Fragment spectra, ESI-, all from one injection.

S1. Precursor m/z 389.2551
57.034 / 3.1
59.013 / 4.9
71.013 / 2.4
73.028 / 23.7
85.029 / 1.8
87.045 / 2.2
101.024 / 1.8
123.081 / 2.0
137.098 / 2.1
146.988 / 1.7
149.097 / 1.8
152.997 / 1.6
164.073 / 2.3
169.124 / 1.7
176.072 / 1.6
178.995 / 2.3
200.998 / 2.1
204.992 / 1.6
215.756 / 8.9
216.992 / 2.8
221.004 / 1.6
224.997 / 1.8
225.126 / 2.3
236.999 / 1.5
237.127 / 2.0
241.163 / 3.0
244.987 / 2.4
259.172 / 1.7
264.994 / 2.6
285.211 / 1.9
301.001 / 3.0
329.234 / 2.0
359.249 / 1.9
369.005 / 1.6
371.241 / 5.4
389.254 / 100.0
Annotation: Tentative composition C20H37O7-. Confidence 0.64. The spectrum may be mixed. Retention time: 5.8 min. Collision energy 40.
Peak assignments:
57.034 C3H5O-
59.013 C2H3O2-
71.013 C3H3O2-
73.028 C3H5O2-
85.029 C4H5O2-
87.045 C4H7O2-
101.024 C4H5O3-
123.081 C8H11O-
149.097 C10H13O-
371.241 C20H35O6-
389.254 C20H37O7- precursor

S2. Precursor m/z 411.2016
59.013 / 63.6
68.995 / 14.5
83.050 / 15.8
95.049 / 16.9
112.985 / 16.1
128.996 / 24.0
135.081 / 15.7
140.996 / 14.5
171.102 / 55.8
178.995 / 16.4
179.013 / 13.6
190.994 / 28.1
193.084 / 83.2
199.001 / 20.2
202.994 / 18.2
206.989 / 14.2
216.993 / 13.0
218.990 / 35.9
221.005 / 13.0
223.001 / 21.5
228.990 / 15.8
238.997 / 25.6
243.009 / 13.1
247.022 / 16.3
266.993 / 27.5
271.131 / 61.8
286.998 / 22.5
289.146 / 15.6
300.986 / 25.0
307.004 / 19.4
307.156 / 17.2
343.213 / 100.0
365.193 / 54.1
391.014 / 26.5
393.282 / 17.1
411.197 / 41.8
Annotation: Mass differences fit CH2O2 to 365.193. No confident formula. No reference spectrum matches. The spectrum may be mixed. Retention time: 5.8 min. Collision energy 40.

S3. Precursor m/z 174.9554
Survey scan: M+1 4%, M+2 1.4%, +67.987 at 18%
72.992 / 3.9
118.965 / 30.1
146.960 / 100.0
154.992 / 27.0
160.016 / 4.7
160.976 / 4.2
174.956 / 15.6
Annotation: Likely inorganic or metal-containing ion. Confidence 0.80. Retention time: 5.8 min. Collision energy 40.

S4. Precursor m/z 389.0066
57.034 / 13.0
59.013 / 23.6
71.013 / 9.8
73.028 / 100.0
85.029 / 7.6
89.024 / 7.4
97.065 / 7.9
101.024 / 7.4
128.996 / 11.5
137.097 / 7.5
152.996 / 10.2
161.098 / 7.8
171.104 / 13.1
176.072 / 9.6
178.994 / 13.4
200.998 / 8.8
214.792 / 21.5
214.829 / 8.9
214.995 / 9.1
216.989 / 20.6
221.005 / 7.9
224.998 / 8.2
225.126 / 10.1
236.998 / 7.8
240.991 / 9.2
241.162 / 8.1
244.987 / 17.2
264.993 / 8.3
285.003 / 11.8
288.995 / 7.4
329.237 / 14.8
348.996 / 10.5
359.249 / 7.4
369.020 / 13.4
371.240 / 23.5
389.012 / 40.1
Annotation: No confident formula. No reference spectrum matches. The spectrum may be mixed. Retention time: 5.8 min. Collision energy 40.

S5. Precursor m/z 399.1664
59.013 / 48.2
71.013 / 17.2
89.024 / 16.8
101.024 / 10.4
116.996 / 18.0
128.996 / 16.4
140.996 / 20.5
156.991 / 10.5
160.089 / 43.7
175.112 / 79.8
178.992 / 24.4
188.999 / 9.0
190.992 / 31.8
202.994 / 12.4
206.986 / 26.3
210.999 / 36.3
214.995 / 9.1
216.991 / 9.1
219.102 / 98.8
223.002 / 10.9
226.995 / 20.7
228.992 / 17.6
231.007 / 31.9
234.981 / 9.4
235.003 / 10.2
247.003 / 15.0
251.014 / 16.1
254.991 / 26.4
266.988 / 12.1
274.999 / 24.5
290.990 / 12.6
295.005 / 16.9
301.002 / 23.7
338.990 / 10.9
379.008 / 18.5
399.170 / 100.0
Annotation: Mass differences fit C6H12O6 to 219.102. No confident formula. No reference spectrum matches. The spectrum may be mixed. Retention time: 5.8 min. Collision energy 40.

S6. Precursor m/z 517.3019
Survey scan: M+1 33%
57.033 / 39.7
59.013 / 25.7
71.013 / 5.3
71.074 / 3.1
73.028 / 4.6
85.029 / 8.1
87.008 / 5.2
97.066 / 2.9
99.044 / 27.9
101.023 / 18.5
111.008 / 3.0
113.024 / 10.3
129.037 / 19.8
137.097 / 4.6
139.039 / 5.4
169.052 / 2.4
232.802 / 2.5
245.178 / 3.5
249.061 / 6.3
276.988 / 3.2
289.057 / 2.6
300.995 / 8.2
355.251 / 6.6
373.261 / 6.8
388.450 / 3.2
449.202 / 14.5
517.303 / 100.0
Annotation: No confident formula. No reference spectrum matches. Retention time: 5.8 min. Collision energy 40.

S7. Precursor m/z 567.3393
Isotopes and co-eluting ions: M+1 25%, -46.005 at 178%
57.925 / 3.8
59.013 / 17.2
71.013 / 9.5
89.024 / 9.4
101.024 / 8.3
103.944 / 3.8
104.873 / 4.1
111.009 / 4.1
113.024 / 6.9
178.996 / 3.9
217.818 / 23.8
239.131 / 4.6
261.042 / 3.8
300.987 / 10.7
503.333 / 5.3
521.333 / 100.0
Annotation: Tentative composition C27H51O12-. Retention time: 5.8 min. Collision energy 40.

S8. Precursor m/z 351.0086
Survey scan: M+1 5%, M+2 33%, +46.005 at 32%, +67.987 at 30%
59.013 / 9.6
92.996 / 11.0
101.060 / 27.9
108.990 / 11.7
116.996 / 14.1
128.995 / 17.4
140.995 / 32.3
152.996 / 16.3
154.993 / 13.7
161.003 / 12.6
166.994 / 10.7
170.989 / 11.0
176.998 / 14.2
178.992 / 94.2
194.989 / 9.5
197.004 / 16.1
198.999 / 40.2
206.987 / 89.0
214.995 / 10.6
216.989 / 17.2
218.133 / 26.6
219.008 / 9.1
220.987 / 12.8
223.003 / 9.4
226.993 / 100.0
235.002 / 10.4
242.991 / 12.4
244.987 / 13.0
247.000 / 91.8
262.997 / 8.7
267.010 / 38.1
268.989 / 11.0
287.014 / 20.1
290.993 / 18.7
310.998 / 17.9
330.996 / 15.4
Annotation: No confident formula. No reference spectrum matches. Retention time: 5.8 min. Collision energy 40.

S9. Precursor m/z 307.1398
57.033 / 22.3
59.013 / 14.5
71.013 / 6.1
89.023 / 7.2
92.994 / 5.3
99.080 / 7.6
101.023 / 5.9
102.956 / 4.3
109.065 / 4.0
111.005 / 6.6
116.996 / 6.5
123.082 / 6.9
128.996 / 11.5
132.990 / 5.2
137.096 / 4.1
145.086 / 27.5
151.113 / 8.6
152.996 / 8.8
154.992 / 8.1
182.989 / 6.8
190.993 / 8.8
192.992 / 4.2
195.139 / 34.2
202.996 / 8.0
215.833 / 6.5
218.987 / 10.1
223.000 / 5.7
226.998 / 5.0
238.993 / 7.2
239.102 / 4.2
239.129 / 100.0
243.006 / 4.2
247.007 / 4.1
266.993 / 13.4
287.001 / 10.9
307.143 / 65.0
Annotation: No confident formula. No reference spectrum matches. The spectrum may be mixed. Retention time: 5.8 min. Collision energy 40.

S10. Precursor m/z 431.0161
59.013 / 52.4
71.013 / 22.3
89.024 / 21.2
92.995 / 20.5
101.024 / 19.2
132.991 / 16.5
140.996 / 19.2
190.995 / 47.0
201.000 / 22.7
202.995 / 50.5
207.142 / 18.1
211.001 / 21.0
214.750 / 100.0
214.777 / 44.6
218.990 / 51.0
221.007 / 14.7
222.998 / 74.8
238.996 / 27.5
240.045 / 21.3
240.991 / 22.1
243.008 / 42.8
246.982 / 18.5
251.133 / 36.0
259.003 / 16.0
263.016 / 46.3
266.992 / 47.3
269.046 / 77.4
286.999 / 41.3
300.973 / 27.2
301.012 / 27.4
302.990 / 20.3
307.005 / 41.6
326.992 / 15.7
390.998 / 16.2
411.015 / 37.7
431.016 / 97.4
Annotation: No confident formula. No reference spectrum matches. The spectrum may be mixed. Retention time: 5.8 min. Collision energy 40.

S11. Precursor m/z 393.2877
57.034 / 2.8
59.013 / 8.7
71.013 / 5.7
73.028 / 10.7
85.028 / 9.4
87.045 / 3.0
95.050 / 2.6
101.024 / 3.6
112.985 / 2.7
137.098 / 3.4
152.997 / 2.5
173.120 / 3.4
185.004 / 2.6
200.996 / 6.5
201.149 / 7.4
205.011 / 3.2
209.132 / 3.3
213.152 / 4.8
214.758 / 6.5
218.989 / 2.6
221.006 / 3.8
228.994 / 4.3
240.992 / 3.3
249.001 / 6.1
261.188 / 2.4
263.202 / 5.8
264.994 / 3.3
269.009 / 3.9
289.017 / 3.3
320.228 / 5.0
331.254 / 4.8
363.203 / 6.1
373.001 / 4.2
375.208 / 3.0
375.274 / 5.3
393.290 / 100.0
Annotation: Mass differences fit H2O to 375.274. No confident formula. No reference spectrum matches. The spectrum may be mixed. Retention time: 5.8 min. Collision energy 40.

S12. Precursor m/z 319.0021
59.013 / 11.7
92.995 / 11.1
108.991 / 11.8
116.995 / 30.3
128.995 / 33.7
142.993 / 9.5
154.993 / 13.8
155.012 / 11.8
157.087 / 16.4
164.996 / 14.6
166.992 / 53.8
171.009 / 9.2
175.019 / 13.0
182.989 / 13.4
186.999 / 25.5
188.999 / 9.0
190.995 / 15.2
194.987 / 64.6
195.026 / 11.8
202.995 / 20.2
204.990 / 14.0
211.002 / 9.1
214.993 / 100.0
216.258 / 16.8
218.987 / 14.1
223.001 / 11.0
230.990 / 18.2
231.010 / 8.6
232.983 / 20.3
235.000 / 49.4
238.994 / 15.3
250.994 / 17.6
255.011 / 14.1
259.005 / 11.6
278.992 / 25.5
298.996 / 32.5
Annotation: No confident formula. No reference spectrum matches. The spectrum may be mixed. Retention time: 5.8 min. Collision energy 40.

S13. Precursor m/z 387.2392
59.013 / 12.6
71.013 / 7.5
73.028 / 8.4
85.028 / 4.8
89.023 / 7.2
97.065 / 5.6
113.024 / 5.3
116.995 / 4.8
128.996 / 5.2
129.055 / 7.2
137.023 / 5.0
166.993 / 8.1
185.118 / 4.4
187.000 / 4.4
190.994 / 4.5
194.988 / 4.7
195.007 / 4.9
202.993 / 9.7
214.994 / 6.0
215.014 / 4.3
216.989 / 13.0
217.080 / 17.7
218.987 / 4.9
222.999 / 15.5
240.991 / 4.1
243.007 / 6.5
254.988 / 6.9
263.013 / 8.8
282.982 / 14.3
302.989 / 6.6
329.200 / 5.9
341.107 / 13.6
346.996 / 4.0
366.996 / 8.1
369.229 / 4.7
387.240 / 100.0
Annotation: No confident formula. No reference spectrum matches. The spectrum may be mixed. Retention time: 5.8 min. Collision energy 40.

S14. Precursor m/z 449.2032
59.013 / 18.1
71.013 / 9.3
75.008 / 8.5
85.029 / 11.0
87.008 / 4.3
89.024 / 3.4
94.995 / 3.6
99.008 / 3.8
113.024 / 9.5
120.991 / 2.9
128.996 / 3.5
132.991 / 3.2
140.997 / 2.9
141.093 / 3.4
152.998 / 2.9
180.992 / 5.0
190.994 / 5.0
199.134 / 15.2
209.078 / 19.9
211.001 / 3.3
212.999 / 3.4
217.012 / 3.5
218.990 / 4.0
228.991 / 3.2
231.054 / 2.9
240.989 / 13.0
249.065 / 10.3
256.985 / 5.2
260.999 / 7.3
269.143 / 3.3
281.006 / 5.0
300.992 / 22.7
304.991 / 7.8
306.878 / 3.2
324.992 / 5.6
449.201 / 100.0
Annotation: Tentative composition C20H33O11-. A better scan would help confirm this. The spectrum may be mixed. Retention time: 5.8 min. Collision energy 40.

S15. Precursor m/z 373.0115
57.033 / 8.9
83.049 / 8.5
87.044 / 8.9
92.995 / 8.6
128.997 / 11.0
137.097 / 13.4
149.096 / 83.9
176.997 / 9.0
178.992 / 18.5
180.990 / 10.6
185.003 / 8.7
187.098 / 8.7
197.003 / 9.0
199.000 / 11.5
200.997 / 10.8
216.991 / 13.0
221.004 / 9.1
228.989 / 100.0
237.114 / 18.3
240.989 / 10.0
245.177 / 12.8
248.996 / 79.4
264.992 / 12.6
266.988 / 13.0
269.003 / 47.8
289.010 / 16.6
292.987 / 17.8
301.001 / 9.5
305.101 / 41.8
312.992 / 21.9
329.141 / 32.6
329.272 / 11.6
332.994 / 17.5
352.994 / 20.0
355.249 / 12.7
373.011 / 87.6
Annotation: No confident formula. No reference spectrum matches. The spectrum may be mixed. Retention time: 5.8 min. Collision energy 40.

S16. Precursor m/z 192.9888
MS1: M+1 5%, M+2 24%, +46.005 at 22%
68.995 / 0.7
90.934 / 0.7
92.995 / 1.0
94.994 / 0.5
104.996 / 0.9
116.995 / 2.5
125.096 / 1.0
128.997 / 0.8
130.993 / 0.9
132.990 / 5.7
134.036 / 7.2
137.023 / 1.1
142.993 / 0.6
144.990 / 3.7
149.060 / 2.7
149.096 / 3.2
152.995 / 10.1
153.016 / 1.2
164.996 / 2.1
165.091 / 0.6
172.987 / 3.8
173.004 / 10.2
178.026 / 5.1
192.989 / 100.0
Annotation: No confident formula. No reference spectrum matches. Retention time: 5.8 min. Collision energy 40.

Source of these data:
Source: Triticum aestivum
Mass spectrometer: Thermo Q Exactive HF-X Orbitrap
Preparation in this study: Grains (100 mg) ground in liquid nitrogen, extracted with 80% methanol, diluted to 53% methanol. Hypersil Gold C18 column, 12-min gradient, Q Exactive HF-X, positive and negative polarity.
Study design: Two high-quality wheat cultivars with different processing quality were compared by untargeted metabolomics of mature grains. The design compares cultivar ZM7698 with ZM22 (the control), with six replicates each, in positive and negative ionisation modes.
Method: negative polarity, C18
Extract: 80% methanol
Material: grain
Strain: Zhoumai 22
Data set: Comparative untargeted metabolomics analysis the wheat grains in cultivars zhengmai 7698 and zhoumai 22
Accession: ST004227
